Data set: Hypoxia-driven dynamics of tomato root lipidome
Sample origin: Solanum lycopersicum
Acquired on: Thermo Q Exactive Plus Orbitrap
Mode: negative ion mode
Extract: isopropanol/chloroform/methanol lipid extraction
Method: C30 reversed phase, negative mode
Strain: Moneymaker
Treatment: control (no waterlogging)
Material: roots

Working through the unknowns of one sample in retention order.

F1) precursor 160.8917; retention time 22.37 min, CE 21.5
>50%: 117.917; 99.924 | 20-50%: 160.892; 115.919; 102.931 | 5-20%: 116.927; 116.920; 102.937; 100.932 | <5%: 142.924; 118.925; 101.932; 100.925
Likely inorganic or metal-containing ion. The spectrum may be mixed.

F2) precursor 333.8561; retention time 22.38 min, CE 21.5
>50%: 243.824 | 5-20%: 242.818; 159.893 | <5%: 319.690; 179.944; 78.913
Likely inorganic or metal-containing ion. A better scan would help confirm this.

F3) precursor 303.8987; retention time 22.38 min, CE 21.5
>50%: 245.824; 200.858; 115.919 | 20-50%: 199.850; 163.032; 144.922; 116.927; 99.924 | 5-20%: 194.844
Likely inorganic or metal-containing ion.

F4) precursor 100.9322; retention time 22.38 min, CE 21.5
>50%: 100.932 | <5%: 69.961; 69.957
Likely inorganic or metal-containing ion. A better scan would help confirm this.

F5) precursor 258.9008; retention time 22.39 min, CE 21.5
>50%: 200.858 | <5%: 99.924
Likely inorganic or metal-containing ion. A better scan would help confirm this.

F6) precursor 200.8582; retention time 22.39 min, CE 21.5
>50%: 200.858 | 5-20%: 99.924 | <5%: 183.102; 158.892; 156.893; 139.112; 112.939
Likely inorganic or metal-containing ion.

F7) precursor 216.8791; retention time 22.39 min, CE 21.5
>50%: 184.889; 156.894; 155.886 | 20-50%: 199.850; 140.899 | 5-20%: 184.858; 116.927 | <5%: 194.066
Likely inorganic or metal-containing ion.

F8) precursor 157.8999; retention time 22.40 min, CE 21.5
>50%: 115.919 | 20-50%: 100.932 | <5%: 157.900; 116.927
Likely inorganic or metal-containing ion.

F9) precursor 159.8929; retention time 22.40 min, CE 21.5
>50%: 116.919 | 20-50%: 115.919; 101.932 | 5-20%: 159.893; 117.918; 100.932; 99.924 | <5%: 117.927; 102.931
Likely inorganic or metal-containing ion. The spectrum may be mixed.

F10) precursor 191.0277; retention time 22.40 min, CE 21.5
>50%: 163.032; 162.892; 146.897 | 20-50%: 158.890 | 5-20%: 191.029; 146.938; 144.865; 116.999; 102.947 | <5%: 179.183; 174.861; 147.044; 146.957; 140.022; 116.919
Likely inorganic or metal-containing ion. The spectrum may be mixed.

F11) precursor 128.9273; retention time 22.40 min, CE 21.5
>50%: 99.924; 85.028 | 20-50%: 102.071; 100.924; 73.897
Likely inorganic or metal-containing ion. A better scan would help confirm this. The spectrum may be mixed.

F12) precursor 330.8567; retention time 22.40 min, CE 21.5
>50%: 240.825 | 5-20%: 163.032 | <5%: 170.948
Likely inorganic or metal-containing ion. A better scan would help confirm this.

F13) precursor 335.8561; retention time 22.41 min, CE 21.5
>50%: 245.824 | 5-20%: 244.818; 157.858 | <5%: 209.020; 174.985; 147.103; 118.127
Likely inorganic or metal-containing ion.

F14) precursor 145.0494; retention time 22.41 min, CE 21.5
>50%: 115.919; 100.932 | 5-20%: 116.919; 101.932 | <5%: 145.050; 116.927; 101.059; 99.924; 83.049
Likely inorganic or metal-containing ion. The spectrum may be mixed.

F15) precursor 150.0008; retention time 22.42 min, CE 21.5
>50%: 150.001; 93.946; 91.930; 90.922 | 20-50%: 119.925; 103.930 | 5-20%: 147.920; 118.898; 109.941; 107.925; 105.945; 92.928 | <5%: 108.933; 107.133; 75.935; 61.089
Likely inorganic or metal-containing ion. The spectrum may be mixed.

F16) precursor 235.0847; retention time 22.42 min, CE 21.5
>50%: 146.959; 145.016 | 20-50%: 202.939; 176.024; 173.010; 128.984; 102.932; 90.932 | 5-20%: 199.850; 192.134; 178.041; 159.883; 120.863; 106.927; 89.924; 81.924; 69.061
Likely inorganic or metal-containing ion. A better scan would help confirm this.

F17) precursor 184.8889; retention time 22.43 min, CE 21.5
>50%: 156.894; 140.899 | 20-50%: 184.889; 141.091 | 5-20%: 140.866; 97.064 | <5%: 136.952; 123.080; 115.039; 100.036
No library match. No formula scored well. Neutral losses: CO to 156.894, CO2 to 140.899.

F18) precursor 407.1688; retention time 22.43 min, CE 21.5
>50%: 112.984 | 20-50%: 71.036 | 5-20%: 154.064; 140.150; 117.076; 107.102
The ion is C19H26F3O6-. This ion alone may not settle the call. Much of the strong signal is not assigned to this ion.

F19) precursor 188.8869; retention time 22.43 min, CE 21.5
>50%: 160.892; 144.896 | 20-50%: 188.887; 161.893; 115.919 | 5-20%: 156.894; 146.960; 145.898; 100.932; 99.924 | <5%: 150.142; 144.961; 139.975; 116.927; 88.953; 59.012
Likely inorganic or metal-containing ion.

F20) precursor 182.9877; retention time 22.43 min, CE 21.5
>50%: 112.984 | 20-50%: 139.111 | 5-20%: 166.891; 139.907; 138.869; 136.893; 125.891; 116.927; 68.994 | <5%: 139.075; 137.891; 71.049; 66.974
Likely inorganic or metal-containing ion. The spectrum may be mixed.

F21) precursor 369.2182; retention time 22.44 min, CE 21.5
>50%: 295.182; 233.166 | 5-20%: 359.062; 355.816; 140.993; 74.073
Tentative composition C22H29N2O3-. A better scan would help confirm this.
Peaks: 295.182 = C19H23N2O-; 233.166 = C14H21N2O-

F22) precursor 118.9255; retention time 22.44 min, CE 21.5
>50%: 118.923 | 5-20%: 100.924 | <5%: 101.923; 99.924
Likely inorganic or metal-containing ion. The spectrum may be mixed.
